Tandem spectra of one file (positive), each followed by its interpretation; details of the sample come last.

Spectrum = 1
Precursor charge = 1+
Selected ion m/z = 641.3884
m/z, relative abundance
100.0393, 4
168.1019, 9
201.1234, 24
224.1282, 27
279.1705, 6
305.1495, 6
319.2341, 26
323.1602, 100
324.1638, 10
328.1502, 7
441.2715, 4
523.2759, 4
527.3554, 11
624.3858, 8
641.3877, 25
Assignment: Unassigned. It comes off at 2.6 min.

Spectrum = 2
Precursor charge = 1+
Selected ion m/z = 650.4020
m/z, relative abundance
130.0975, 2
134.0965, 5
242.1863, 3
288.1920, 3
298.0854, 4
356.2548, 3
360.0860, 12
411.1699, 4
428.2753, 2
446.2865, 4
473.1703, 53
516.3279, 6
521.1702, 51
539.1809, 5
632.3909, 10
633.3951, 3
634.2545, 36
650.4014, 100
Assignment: Neutral losses: H2O to 632.3909. By mass alone: 134.0965 C9H12N+. It comes off at 2.4 min.

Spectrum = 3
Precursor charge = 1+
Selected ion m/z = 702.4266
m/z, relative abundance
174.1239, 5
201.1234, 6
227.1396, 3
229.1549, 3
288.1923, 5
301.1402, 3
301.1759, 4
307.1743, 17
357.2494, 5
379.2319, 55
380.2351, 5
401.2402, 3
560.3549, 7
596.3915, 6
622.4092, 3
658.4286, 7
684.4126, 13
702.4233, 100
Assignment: By mass alone: 174.1239 C7H16N3O2+. Candidate ion formulas, none certain: C33H60N5O11+ 0.09. It comes off at 2.6 min.

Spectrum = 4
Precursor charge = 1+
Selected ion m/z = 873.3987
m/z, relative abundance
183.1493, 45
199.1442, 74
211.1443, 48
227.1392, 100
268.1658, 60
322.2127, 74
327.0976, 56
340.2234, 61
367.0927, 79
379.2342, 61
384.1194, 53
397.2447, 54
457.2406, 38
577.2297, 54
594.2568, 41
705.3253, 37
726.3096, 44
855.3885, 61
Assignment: Neutral losses: H2O to 855.3885. It comes off at 2.5 min.

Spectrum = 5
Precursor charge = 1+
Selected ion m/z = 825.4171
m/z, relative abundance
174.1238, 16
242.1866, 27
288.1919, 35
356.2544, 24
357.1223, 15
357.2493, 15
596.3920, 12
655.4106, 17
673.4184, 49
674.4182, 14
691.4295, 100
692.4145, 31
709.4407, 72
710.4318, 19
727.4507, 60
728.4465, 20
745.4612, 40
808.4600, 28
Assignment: Neutral losses: SO3 to 745.4612. By mass alone: 174.1238 C7H16N3O2+. It comes off at 2.6 min.

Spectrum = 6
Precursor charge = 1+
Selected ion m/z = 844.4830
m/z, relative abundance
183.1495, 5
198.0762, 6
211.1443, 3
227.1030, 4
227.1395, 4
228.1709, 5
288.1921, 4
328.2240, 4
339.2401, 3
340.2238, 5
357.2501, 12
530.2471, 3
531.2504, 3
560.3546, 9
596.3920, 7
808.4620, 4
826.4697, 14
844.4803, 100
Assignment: Neutral losses: 2 H2O to 808.4620. It comes off at 2.6 min.

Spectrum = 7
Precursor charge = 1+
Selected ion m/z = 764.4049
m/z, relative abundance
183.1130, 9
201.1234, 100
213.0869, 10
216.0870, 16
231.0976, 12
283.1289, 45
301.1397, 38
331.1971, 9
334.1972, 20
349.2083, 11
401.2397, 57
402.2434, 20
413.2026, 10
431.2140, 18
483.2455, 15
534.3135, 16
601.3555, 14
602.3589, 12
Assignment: No confident match or formula. It comes off at 2.6 min.

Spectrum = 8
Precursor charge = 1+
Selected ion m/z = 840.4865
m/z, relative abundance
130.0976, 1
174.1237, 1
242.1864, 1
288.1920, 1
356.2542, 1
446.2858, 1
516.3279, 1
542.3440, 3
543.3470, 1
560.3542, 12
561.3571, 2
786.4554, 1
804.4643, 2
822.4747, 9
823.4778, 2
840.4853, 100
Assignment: Neutral losses: H2O to 822.4747, 2 H2O to 804.4643. By mass alone: 174.1237 C7H16N3O2+, 130.0976 C5H12N3O+. It comes off at 2.6 min.

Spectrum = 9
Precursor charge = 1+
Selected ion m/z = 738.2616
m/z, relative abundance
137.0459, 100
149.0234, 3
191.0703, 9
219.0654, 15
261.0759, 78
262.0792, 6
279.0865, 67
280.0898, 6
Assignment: By mass alone: 137.0459 C5H5N4O+. Candidate ion formulas, none certain: C35H40N5O13+ 0.11. It comes off at 2.5 min.

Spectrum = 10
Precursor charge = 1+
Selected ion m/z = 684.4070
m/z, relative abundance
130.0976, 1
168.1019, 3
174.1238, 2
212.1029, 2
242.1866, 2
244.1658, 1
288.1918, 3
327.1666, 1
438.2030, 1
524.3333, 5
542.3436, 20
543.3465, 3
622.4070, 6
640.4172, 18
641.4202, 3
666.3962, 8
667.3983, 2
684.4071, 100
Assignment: Neutral losses: H2O to 666.3962, CO2 to 640.4172. By mass alone: 174.1238 C7H16N3O2+, 130.0976 C5H12N3O+. Candidate ion formulas, none certain: C35H54N7O7+ 0.10. It comes off at 2.4 min.

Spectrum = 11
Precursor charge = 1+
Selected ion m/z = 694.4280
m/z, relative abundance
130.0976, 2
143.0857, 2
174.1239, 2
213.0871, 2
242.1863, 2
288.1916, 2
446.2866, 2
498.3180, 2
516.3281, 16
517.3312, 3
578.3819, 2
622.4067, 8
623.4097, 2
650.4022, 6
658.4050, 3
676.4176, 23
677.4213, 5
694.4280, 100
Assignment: Neutral losses: H2O to 676.4176. By mass alone: 174.1239 C7H16N3O2+, 143.0857 C11H11+, 130.0976 C5H12N3O+. Candidate ion formulas, none certain: C36H60N3O10+ 0.37. It comes off at 2.5 min.

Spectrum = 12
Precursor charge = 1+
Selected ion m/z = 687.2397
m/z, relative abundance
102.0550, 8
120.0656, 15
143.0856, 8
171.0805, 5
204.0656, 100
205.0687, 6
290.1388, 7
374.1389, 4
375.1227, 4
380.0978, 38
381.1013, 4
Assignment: By mass alone: 143.0856 C11H11+, 120.0656 C4H10NO3+, 102.0550 C4H8NO2+. Candidate ion formulas, none certain: C33H39N2O14+ 0.26. It comes off at 2.6 min.

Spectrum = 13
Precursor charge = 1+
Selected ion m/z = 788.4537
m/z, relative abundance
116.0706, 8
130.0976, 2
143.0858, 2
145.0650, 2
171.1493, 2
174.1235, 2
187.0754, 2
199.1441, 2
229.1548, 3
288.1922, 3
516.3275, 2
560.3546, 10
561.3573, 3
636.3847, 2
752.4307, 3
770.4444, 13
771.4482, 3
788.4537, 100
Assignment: Neutral losses: H2O to 770.4444, 2 H2O to 752.4307. By mass alone: 174.1235 C7H16N3O2+, 171.1493 C9H19N2O+, 143.0858 C11H11+, 130.0976 C5H12N3O+, 116.0706 C5H10NO2+. It comes off at 2.5 min.

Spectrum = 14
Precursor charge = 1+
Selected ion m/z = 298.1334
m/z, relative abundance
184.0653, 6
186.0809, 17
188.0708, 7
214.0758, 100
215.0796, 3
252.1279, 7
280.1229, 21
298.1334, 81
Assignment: Best ion formula, uncertain: C12H20N5O2S+. This ion alone may not settle the call. Confidence 0.62. It comes off at 2.6 min.
Peak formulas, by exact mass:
184.0653: C6H10N5S+
186.0809: C6H12N5S+
214.0758: C7H12N5OS+ (loss of C5H8O)
252.1279: C11H18N5S+ (loss of CH2O2)
280.1229: C12H18N5OS+ (loss of H2O)
298.1334: C12H20N5O2S+ (precursor)

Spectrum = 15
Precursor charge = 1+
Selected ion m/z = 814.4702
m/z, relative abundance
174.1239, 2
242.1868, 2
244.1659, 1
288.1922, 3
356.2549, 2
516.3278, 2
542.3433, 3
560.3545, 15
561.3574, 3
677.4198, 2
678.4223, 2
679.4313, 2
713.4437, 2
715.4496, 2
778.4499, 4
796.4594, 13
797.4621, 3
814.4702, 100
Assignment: Neutral losses: H2O to 796.4594, 2 H2O to 778.4499. By mass alone: 174.1239 C7H16N3O2+. It comes off at 2.5 min.

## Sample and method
Organism or sample type: Streptomyces sp.
Instrument: Q Exactive
Study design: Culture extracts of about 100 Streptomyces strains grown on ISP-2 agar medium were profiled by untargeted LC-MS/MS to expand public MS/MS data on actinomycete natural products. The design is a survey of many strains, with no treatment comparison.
Sample: medium: ISP-2 agar; method: C18 reversed phase, positive mode DDA, Q Exactive; material: culture extract; time: 14 days; extract: methanol
Project: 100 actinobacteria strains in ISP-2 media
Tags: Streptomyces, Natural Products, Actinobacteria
